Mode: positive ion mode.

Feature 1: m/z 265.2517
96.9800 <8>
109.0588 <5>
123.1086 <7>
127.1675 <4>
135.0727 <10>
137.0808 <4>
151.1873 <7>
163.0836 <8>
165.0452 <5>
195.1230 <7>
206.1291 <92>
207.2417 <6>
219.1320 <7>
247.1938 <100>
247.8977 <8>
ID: Tentative composition C18H33O+. This scan alone may not settle the call. Much of the strong signal is not assigned to this ion. Eluted at 105 s.

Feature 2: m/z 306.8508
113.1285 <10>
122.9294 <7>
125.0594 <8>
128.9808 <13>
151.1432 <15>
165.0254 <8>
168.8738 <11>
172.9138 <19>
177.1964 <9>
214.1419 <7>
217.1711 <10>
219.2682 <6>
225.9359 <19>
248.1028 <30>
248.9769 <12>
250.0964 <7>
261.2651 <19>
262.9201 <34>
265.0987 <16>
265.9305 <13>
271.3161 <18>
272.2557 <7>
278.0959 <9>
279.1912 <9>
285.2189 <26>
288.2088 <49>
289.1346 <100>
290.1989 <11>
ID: Reads as inorganic or metal-containing ion. This scan alone may not settle the call. Confidence 0.78. Eluted at 104 s.

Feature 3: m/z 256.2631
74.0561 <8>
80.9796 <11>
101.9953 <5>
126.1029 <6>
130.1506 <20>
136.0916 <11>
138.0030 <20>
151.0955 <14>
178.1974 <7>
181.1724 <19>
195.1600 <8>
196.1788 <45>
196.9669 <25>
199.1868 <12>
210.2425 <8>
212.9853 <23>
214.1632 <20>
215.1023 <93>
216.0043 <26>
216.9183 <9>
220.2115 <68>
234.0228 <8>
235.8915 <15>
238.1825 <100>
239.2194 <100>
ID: Tentative composition C16H34NO+. This scan alone may not settle the call. Much of the strong signal is not assigned to this ion. Eluted at 128 s.

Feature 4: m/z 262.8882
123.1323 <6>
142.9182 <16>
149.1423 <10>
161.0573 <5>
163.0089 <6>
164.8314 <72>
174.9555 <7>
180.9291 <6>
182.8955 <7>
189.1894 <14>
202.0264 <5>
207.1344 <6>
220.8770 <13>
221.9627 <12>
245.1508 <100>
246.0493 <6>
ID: Reads as inorganic or metal-containing ion. This scan alone may not settle the call. Confidence 0.74. Eluted at 155 s.

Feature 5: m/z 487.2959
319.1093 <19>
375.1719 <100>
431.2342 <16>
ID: Fragment formulas: 431.2342 C25H36O4P+, 375.1719 C21H28O4P+, 319.1093 C17H20O4P+. [M+H]+ of C29H43O4P; best candidate, uncertain: CC(C)(C)c1cc2c(c(C(C)(C)C)c1)OP(=O)(O)Oc1c(cc(C(C)(C)C)cc1C(C)(C)C)C2. Likely class: Organic phosphoric acids and derivatives. Confidence 0.54. Eluted at 166 s.
Chance of each structure for C29H43O4P [M+H]+: CC(C)(C)c1cc2c(c(C(C)(C)C)c1)OP(=O)(O)Oc1c(cc(C(C)(C)C)cc1C(C)(C)C)C2, p=0.54 | CC(C)(C)c1ccc2c(C(C)(C)C)c1Cc1c(C(C)(C)C)ccc(c1C(C)(C)C)OP(=O)(O)O2, p=0.04 | COP1(=O)Oc2c(cc(C(C)(C)C)cc2C(C)(C)C)-c2cc(C(C)(C)C)cc(C(C)(C)C)c2O1, p=0.04 | CC(C)(C)c1cc2c(c(C(C)(C)C)c1)Cc1c(cc(C(C)(C)C)cc1C(C)(C)C)OP(=O)(O)O2, p=0.04 | none of these, p=0.34

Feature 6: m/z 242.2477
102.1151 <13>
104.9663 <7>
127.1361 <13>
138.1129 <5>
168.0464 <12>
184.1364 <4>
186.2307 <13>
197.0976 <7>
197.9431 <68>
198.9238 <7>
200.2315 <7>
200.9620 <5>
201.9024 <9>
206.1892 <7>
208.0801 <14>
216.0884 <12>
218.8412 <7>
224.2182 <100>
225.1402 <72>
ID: Tentative composition C15H32NO+. This scan alone may not settle the call. Much of the strong signal is not assigned to this ion. Eluted at 105 s.

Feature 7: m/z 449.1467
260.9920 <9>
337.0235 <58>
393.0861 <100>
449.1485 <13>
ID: Tentative composition C19H31O8P2+. This scan alone may not settle the call. Confidence 0.68. Eluted at 179 s.
Chance of each structure for C19H30O8P2 [M+H]+: CC(C)(C)c1ccc(OP2(=O)OCC3(COP(=O)(O)OC3)CO2)c(C(C)(C)C)c1, p=0.32 | none of these, p=0.68

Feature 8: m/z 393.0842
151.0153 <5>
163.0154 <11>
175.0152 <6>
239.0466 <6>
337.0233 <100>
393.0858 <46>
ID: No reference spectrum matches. Ranked ion formulas (unconfirmed): C15H23O8P2+, score 0.53; C20H19NaO5P+, score 0.16. If right, neutral C15H22O8P2, [M+H]+. If C15H23O8P2+: assigned ions: 337.0233 C11H15O8P2+, 163.0154 C5H8O4P+. Mass differences fit C4H8 to 337.0233. Eluted at 182 s.

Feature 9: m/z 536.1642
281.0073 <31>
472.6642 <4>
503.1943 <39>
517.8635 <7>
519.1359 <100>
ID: Reads as siloxane background ion. This scan alone may not settle the call. Confidence 0.93. Eluted at 142 s.

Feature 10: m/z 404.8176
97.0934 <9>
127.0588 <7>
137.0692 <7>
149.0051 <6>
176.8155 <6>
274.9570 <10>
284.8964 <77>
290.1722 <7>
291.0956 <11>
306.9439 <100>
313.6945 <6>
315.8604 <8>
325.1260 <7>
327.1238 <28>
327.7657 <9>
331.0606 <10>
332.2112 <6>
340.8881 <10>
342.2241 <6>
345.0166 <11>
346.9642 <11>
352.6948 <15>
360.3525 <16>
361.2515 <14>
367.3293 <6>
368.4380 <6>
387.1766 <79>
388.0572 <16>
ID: Reads as inorganic or metal-containing ion. This scan alone may not settle the call. Confidence 0.78. Eluted at 161 s.

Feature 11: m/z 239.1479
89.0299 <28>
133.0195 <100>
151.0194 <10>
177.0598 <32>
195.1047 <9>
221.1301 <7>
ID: Ion formula C10H23O6+; adduct and structure open. This scan alone may not settle the call. Much of the strong signal is not assigned to this ion. Eluted at 179 s.

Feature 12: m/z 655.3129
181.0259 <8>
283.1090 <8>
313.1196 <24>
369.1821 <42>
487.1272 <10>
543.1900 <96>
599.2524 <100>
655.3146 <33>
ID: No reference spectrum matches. Ranked ion formulas (unconfirmed): C33H53O9P2+, score 0.29; C40H44N2NaO5+, score 0.20. Mass differences fit C4H8 to 599.2524. Eluted at 181 s.

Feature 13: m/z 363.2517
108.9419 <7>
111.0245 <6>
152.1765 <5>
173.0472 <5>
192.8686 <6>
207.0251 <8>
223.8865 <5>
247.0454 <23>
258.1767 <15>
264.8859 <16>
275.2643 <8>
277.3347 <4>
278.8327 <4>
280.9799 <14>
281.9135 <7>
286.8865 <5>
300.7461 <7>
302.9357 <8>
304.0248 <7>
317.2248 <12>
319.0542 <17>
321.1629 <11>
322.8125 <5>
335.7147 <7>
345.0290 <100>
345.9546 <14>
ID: Tentative composition C22H35O4+. This scan alone may not settle the call. Much of the strong signal is not assigned to this ion. Eluted at 111 s.

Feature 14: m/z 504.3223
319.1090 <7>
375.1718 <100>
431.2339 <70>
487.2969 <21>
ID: Assigned ions: 431.2339 C25H36O4P+, 375.1718 C21H28O4P+. Tentative composition C29H47NO4P+. Confidence 0.59. Eluted at 164 s.
Chance of each structure for C29H43O4P [M+NH4]+: CC(C)(C)c1cc2c(c(C(C)(C)C)c1)OP(=O)(O)Oc1c(cc(C(C)(C)C)cc1C(C)(C)C)C2, p=0.47 | none of these, p=0.53

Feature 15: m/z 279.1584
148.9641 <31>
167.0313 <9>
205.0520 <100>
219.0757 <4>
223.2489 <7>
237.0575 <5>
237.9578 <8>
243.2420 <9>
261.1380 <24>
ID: Tentative composition C16H23O4+. This scan alone may not settle the call. Much of the strong signal is not assigned to this ion. Eluted at 133 s.

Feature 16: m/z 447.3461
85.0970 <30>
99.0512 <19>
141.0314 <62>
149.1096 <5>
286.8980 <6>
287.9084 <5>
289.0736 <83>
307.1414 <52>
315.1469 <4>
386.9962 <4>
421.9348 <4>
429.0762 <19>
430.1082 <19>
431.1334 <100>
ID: Tentative composition C28H47O4+. This scan alone may not settle the call. Much of the strong signal is not assigned to this ion. Eluted at 134 s.

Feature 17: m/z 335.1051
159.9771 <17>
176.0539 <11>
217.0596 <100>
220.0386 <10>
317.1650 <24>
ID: [M+H]+ of C16H18N2O4S; probably Penicillin G, CC1(C)SC2C(NC(=O)Cc3ccccc3)C(=O)N2C1C(=O)O or a near isomer. This scan alone may not settle the call. Confidence 0.72. Eluted at 164 s.
Chance of each structure for C16H18N2O4S [M+H]+: Penicillin G, CC1(C)SC2C(NC(=O)Cc3ccccc3)C(=O)N2C1C(=O)O, p=0.72 | benzylpenicillenic acid, CC(C)(S)C(NC=C1N=C(Cc2ccccc2)OC1=O)C(=O)O, p=0.03 | none of these, p=0.25

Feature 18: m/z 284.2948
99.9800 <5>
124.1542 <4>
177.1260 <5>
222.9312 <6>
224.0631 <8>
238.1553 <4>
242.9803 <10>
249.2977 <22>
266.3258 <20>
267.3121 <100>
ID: Tentative composition C18H38NO+. This scan alone may not settle the call. Much of the strong signal is not assigned to this ion. Eluted at 137 s.

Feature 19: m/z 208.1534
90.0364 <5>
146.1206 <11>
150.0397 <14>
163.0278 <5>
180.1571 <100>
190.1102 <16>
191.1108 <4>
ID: Tentative composition C9H22NO4+. This scan alone may not settle the call. Eluted at 188 s.

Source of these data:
Organism: Homo sapiens
Mass spectrometer: LTQ Orbitrap Velos
This injection: treatment: icMERS-CoV infection; material: Calu-3 2B4 cells; time: 7 hours; method: lipidomics, positive mode
Title: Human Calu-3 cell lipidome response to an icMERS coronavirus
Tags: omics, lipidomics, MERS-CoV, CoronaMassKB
